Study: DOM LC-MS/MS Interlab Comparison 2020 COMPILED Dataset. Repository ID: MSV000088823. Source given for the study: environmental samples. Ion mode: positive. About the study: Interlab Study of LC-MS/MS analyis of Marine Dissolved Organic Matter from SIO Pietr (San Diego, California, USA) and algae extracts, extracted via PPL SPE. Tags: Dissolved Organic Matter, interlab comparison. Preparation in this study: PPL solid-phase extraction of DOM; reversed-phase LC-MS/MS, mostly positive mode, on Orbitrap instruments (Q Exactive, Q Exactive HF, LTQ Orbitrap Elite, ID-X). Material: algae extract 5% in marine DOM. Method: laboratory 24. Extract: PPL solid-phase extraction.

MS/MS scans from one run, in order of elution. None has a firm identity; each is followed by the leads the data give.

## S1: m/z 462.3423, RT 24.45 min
strong (>30%): 381.3002 [C23H41O4+ (CH7NO3 lost)]
medium (5-30%): 81.0700 [C6H9+] 83.0857 [C6H11+] 117.0546 [C5H9O3+] 215.8479 215.8606 265.2527 [C18H33O+] 339.2892 [C21H39O3+]
weak (<5%): 84.9264 166.9862 177.1389 191.0179 [C6H7O7+] 200.8032
Interpretation: Likely formula C24H44O7 ([M+NH4]+, ion C24H48NO7+).

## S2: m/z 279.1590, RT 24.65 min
strong (>30%): 149.0234 [C8H5O3+]
medium (5-30%): 279.1563 [C16H23O4+ (precursor)]
weak (<5%): 59.9134 71.0143 77.8858
Interpretation: Likely formula C16H22O4 ([M+H]+, ion C16H23O4+).
Ranked candidates for C16H22O4 [M+H]+: Dibutyl phthalate, CCCCOC(=O)c1ccccc1C(=O)OCCCC: 26%; Octyl hydrogen phthalate, CCCCCCCCOC(=O)c1ccccc1C(=O)O: 6%; Diisobutyl phthalate, CC(C)COC(=O)c1ccccc1C(=O)OCC(C)C: 5%; none of these: 63%

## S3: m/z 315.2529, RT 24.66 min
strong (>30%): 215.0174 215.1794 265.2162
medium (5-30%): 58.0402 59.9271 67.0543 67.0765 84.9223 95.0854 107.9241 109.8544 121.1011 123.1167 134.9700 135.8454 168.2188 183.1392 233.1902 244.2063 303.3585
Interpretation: Best ion formula, uncertain: C18H35O4+.
